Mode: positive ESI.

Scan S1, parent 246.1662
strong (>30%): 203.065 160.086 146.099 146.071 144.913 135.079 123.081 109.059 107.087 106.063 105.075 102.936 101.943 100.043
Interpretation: No confident formula. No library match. tR 19.4 min.

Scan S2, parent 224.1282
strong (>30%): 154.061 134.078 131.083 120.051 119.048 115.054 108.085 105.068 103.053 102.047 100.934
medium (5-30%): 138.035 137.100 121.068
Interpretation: Ion formula probably C12H18NO3+. Some main peaks are unassigned, so the spectrum may be mixed. tR 19.4 min.

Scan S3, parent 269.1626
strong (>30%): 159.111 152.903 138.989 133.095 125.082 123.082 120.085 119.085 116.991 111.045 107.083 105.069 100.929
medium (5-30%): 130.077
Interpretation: Small ions: 119.085 C9H11+. No confident formula. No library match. tR 19.6 min.

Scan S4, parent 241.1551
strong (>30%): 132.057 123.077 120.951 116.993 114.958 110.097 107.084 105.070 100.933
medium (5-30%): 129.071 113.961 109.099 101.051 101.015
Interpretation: Ion formula probably C12H21N2O3+. Some main peaks are unassigned, so the spectrum may be mixed. tR 19.6 min.

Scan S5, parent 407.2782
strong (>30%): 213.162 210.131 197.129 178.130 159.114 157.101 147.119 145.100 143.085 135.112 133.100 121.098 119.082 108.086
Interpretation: Ion formula probably C24H39O5+. This scan alone may not settle the call. Some main peaks are unassigned, so the spectrum may be mixed. tR 19.6 min.

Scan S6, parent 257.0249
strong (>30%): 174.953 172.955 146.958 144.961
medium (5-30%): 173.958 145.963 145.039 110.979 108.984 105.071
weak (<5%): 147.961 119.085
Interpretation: Likely inorganic or metal-containing ion. tR 19.7 min.

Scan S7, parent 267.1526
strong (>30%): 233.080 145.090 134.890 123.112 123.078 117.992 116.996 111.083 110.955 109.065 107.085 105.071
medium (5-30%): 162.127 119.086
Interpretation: Small ions: 119.086 C9H11+, 109.065 C7H9O+, 107.085 C8H11+. No confident formula. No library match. tR 19.7 min.

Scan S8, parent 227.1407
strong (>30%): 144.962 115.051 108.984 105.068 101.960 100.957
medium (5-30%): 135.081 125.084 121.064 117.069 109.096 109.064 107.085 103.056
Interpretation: No confident formula. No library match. tR 19.7 min.

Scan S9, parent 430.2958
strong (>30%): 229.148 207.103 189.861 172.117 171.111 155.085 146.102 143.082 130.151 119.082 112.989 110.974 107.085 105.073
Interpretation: Ion formula probably C26H40NO4+. Some main peaks are unassigned, so the spectrum may be mixed. tR 19.8 min.

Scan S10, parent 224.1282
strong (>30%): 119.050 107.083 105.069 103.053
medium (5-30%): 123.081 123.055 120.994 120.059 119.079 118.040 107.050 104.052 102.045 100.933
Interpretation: Ion formula probably C12H18NO3+. tR 19.8 min.

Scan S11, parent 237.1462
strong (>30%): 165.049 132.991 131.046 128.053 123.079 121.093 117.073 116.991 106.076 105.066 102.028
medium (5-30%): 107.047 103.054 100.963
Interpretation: Small ions: 105.066 C3H9N2O2+. No confident formula. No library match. tR 19.9 min.

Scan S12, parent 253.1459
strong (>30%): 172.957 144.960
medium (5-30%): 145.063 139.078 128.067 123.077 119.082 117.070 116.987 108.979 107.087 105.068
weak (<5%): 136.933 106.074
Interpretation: Small ions: 117.070 C9H9+. No confident formula. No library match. tR 19.9 min.

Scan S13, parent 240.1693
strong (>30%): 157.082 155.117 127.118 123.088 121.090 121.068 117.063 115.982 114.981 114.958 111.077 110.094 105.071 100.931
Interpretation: No confident formula. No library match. tR 19.9 min.

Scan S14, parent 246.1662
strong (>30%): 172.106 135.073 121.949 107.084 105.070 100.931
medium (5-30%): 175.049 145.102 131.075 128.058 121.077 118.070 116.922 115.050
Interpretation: No confident formula. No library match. tR 19.9 min.

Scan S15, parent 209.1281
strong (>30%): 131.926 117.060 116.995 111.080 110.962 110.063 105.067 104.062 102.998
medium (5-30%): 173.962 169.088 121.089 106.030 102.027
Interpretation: Ion formula probably C11H17N2O2+. Some main peaks are unassigned, so the spectrum may be mixed. tR 20.0 min.

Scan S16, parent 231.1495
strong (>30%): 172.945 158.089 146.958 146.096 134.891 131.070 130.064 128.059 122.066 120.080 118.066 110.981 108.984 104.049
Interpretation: Small ions: 120.080 C8H10N+, 118.066 C8H8N+, 104.049 C7H6N+. Often a marker: 120.080 (phenylalanine immonium); isomers are possible. No confident formula. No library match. tR 20.0 min.

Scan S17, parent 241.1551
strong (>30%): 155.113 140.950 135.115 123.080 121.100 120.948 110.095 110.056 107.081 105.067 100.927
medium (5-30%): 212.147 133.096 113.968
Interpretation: Ion formula probably C12H21N2O3+. Some main peaks are unassigned, so the spectrum may be mixed. tR 20.0 min.

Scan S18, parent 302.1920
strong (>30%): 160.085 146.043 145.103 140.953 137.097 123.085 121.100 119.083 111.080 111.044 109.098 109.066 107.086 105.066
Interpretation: Small ions: 137.097 C9H13O+, 107.086 C8H11+. No confident formula. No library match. tR 20.0 min.

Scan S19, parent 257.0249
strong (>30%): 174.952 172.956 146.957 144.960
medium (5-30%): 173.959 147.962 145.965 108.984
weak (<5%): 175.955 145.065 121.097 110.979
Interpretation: Likely inorganic or metal-containing ion. tR 20.1 min.

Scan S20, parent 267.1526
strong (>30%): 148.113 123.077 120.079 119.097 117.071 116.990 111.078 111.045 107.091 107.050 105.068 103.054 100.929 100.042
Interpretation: Small ions: 148.113 C10H14N+, 117.071 C9H9+, 107.050 C7H7O+, 103.054 C8H7+. No confident formula. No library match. tR 20.2 min.

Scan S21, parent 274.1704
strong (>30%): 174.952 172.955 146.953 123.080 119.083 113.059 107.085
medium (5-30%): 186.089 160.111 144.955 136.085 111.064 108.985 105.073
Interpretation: No confident formula. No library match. tR 20.3 min.

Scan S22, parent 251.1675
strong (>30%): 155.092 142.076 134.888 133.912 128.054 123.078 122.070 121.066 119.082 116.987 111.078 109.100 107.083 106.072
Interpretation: No confident formula. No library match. tR 20.3 min.

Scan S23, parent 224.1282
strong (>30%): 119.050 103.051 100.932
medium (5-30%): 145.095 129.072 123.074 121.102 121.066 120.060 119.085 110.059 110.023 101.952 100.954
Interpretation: Ion formula probably C12H18NO3+. Some main peaks are unassigned, so the spectrum may be mixed. tR 20.3 min.

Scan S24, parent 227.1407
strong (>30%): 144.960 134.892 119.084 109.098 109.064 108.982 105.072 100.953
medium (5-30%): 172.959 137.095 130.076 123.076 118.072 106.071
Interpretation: No confident formula. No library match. tR 20.3 min.

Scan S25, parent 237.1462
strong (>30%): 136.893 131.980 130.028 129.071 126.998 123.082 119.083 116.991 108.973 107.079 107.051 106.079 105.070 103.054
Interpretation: No confident formula. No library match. tR 20.3 min.

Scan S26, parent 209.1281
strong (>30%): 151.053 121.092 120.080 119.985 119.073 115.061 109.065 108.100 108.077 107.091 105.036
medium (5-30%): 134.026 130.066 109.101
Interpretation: Small ions: 109.101 C8H13+, 109.065 C7H9O+. No confident formula. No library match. tR 20.3 min.

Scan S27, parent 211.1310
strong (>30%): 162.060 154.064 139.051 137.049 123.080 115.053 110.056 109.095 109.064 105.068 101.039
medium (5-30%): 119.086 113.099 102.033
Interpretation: No confident formula. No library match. tR 20.4 min.

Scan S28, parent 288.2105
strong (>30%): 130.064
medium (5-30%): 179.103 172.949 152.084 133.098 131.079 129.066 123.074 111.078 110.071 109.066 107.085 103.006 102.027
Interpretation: No confident formula. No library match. tR 20.4 min.

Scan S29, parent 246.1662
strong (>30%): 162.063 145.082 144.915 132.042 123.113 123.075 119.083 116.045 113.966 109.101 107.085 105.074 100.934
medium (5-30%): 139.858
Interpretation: No confident formula. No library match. tR 20.5 min.

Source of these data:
Listed for the study as a whole: rat, mouse
Instrument: 6530 QTOF/MS
Preparation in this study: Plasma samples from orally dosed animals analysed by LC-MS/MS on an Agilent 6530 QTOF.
Material: plasma
Time: 1 h
Project: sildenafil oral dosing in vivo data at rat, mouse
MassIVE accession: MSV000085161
